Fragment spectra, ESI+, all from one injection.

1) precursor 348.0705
59.005 84
98.976 96
102.089 85
113.021 92
119.036 142
129.106 82
133.981 85
136.025 82
136.059 999 C4H10NO4+
137.044 833
138.053 111
153.113 103 C7H13N4+
154.033 87
156.887 95
158.970 85
162.074 82
167.083 89
168.081 84
170.125 85
173.042 87
174.072 84
186.081 100
187.000 82
193.999 109 C8H5NO3P+
206.957 82
209.006 90
211.040 84
222.000 89
235.123 87
238.148 95
240.013 111
250.085 103
254.060 101
256.907 85
260.084 82
314.090 89
Annotation: Best ion formula, uncertain: C10H15N5O7P+. Estimated probability 0.84. RT = 27 s.
Possible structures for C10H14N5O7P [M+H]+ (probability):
  2'-Adenylic acid, Nc1ncnc2c1ncn2C1OC(CO)C(O)C1OP(=O)(O)O: 7%
  adenosine 5'-monophosphate, Nc1ncnc2c1ncn2C1OC(COP(=O)(O)O)C(O)C1O: 5%
  none of these: 88%

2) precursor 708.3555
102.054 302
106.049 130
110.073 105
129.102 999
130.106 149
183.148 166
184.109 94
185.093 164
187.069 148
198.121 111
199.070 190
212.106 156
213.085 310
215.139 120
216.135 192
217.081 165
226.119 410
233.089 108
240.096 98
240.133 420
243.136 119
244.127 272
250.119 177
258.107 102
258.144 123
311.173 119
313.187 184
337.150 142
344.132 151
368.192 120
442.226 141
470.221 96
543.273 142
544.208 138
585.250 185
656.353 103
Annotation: Small ions: 106.049 C3H8NO3+, 102.054 C4H8NO2+. RT = 226 s

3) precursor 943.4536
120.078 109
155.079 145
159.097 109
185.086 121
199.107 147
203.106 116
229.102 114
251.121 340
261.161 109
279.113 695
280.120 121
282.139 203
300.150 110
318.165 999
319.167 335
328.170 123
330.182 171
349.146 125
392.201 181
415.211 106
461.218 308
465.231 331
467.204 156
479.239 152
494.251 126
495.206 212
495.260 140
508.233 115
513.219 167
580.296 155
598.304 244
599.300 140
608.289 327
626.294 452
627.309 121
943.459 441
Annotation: Best ion formula, uncertain: C45H67N8O12S+. Estimated probability 0.62. RT = 311 s

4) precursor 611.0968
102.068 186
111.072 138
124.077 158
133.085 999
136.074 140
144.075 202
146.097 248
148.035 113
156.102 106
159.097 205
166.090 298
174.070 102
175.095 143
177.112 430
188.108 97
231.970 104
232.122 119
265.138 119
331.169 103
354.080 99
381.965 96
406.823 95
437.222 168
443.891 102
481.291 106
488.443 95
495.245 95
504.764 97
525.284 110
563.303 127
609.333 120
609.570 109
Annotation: Small ions: 156.102 C8H14NO2+, 146.097 C10H12N+, 144.075 C5H10N3O2+. RT = 351 s

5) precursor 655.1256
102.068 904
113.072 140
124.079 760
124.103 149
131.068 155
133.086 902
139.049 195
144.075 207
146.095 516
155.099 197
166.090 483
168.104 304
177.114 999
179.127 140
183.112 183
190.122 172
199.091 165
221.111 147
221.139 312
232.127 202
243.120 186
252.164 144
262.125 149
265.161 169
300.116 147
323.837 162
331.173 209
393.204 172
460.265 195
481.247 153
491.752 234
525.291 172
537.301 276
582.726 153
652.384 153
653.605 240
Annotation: Small ions: 144.075 C5H10N3O2+, 113.072 C5H9N2O+. RT = 357 s

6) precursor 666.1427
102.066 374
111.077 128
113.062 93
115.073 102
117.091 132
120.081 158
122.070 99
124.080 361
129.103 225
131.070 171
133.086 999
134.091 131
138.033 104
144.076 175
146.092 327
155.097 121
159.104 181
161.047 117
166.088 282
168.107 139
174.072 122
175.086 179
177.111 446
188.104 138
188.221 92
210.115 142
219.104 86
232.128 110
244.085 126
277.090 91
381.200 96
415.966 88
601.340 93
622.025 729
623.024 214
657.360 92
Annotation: Small ions: 129.103 C6H13N2O+, 120.081 C8H10N+. Possible markers: 120.081 (phenylalanine immonium). RT = 358 s

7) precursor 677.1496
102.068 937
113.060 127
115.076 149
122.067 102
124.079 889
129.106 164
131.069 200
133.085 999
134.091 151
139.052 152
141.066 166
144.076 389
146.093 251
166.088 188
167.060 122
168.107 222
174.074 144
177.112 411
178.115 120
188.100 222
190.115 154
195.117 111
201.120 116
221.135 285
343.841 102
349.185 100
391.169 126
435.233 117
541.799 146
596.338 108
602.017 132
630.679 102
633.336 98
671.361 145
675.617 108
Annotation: Small ions: 115.076 C6H11O2+, 113.060 C6H9O2+. RT = 359 s

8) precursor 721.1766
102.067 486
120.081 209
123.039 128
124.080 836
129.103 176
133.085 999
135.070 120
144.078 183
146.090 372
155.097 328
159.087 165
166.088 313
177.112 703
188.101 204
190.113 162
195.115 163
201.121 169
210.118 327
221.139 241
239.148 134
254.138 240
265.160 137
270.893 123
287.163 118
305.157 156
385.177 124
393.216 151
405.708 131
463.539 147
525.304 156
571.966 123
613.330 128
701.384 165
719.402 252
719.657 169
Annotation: Small ions: 129.103 C6H13N2O+, 120.081 C8H10N+. Possible markers: 120.081 (phenylalanine immonium). RT = 364 s

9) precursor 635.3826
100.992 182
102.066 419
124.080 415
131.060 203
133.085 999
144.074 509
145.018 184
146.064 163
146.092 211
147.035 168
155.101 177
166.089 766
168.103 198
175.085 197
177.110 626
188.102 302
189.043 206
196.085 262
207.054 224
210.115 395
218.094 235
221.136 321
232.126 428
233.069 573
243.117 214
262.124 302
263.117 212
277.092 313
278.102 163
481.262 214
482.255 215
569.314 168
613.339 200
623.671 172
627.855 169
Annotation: [M+H]+ of C28H58O15, probably HO-PEG14-OH, OCCOCCOCCOCCOCCOCCOCCOCCOCCOCCOCCOCCOCCOCCO. Some main peaks are unassigned, so the spectrum may be mixed. RT = 376 s

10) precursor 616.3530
102.066 689
124.080 579
131.059 274
133.085 999 C6H13O3+
137.061 313
138.030 137
139.032 124
140.029 134
144.075 386
145.013 278 C5H5O5+
146.093 375 C8H13NNa+
155.070 136 C8H11O3+
155.097 164
166.089 362
168.106 325
174.072 160 C5H13NNaO4+
175.086 146
177.112 794 C8H17O4+
183.058 169
188.102 179
196.085 129
210.115 192
232.129 132 C12H19NNaO2+
235.792 142
243.120 137 C10H20NaO5+
262.123 150 C18H16NO+
303.106 156
321.121 123
455.994 193
525.287 196
528.283 118
613.339 119
Annotation: Best ion formula, uncertain: C29H56NNaO9P+. This ion alone may not settle the call. Estimated probability 0.76. RT = 388 s

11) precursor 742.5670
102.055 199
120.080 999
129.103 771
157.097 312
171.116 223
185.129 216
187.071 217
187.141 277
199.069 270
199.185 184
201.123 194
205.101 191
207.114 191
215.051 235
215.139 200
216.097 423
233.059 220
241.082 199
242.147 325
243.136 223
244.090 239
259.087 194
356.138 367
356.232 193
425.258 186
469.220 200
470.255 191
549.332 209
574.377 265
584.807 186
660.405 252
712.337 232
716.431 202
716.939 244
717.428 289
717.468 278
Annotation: Small ions: 129.103 C6H13N2O+, 102.055 C4H8NO2+. RT = 408 s

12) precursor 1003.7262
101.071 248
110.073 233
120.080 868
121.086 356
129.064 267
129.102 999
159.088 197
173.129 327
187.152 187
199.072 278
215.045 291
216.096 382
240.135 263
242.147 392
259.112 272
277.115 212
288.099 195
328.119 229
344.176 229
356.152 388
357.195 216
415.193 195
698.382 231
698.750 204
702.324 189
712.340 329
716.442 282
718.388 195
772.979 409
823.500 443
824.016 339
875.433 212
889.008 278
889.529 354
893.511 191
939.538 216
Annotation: Small ions: 121.086 C5H13O3+, 101.071 C4H9N2O+. RT = 409 s

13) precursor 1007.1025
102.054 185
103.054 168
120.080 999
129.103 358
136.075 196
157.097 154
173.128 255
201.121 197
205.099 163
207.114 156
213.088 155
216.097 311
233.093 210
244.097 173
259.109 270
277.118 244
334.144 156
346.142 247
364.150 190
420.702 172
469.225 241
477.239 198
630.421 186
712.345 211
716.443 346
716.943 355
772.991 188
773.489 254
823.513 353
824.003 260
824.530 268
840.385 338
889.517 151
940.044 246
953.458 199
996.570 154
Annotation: Small ions: 129.103 C6H13N2O+, 120.080 C8H10N+, 103.054 C8H7+, 102.054 C4H8NO2+. Possible markers: 120.080 (phenylalanine immonium). RT = 410 s

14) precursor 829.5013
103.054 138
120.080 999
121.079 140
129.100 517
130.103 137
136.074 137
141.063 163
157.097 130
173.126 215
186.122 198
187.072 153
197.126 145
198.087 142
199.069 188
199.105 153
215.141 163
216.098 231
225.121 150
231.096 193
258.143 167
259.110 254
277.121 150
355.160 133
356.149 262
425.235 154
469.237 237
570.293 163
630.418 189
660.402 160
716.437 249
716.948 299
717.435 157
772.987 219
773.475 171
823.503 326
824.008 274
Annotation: Small ions: 120.080 C8H10N+, 103.054 C8H7+. Possible markers: 120.080 (phenylalanine immonium). RT = 410 s

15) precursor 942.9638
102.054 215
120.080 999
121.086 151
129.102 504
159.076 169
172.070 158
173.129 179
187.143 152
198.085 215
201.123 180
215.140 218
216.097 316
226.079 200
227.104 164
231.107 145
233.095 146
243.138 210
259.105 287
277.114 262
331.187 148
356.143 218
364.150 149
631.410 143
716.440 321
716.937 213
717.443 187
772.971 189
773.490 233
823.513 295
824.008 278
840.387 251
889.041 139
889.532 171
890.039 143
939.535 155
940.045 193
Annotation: Small ions: 120.080 C8H10N+, 102.054 C4H8NO2+. Possible markers: 120.080 (phenylalanine immonium). RT = 412 s

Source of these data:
Organism or sample type: Homo sapiens
Acquired on: maXis
Material: gastrointestinal mucosal biopsy or stool
Method: aqueous extract, maXis
Data set: Human dataset
